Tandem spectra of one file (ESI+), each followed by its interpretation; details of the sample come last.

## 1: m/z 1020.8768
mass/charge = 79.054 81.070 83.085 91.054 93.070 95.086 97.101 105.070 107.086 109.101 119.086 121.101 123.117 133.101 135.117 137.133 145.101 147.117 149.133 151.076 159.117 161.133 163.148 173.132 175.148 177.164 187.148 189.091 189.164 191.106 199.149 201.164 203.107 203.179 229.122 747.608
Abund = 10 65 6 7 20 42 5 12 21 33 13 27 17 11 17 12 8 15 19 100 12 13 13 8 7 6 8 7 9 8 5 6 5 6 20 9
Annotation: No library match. Formula: undetermined. Low-mass fragments fit 163.148 C12H19+, 161.133 C12H17+, 159.117 C12H15+, 151.076 C9H11O2+, 149.133 C11H17+, 147.117 C11H15+, 145.101 C11H13+, 137.133 C10H17+, 135.117 C10H15+, 133.101 C10H13+, 123.117 C9H15+, 121.101 C9H13+, 119.086 C9H11+, 109.101 C8H13+, 107.086 C8H11+, 105.070 C8H9+, 95.086 C7H11+, 93.070 C7H9+, 91.054 C7H7+, 83.085 C6H11+, 81.070 C6H9+, 79.054 C6H7+. Retention 675 s. CE 30.

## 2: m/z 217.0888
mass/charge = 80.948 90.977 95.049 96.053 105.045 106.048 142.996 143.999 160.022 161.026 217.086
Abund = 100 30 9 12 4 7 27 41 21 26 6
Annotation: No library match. Formula: undetermined. Low-mass fragments fit 95.049 C6H7O+. The spectrum may be mixed. Retention 675 s. CE 30.

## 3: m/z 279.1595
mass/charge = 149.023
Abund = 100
assignment = [C8H5O3+]
Annotation: [M+H]+ of C16H22O4; a weak lead is Dibutyl phthalate, CCCCOC(=O)c1ccccc1C(=O)OCCCC or something close to it. Retention 675 s. CE 30.
Structure candidates for C16H22O4 [M+H]+, most likely first: Dibutyl phthalate, CCCCOC(=O)c1ccccc1C(=O)OCCCC, p=47% | Diisobutyl phthalate, CC(C)COC(=O)c1ccccc1C(=O)OCC(C)C, p=7% | Octyl hydrogen phthalate, CCCCCCCCOC(=O)c1ccccc1C(=O)O, p=6% | MEHP, CCCCC(CC)COC(=O)c1ccccc1C(=O)O, p=4% | not listed, p=36%

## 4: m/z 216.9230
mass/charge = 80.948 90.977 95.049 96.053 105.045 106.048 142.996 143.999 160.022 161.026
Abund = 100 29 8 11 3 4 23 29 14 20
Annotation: Probably not a sample metabolite as such: salt cluster ion, C2O2ClF3Na3+. Retention 676 s. CE 30.

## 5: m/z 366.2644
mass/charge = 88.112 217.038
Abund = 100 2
assignment = [C5H14N+] -
Annotation: Ion formula probably C21H36NO4+. Retention 676 s. CE 30.

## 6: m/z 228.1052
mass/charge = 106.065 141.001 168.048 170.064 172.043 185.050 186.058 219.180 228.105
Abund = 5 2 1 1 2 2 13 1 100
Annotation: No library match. Tentative formulas, best first: C11H18NO2S+ 0.75. If right, neutral C11H17NO2S, [M+H]+. Assuming C11H18NO2S+: assigned ions: 186.058 C8H12NO2S+, 172.043 C7H10NO2S+, 170.064 C8H12NOS+, 168.048 C8H10NOS+, 141.001 C6H5O2S+, 106.065 C7H8N+. Mass differences fit C3H6 to 186.058, C4H8 to 172.043. Retention 676 s. CE 30.

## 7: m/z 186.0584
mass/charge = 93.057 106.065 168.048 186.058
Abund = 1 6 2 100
assignment = [C6H7N+•] [C7H8N+] [C8H10NOS+] [C8H12NO2S+ (precursor)]
Annotation: Ion formula probably C8H12NO2S+. The call may need more than this one scan. Retention 677 s. CE 30.

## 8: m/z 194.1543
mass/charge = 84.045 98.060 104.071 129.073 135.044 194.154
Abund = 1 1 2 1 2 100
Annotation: Ion formula probably C12H20NO+. The call may need more than this one scan. Retention 677 s. CE 30.

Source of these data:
Organism: Arabidopsis thaliana
Instrument: Thermo Q Exactive HF hybrid Orbitrap
Sample: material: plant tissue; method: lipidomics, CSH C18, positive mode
Study: Arabidopsis Nit1 knockout metabolomics
Accession: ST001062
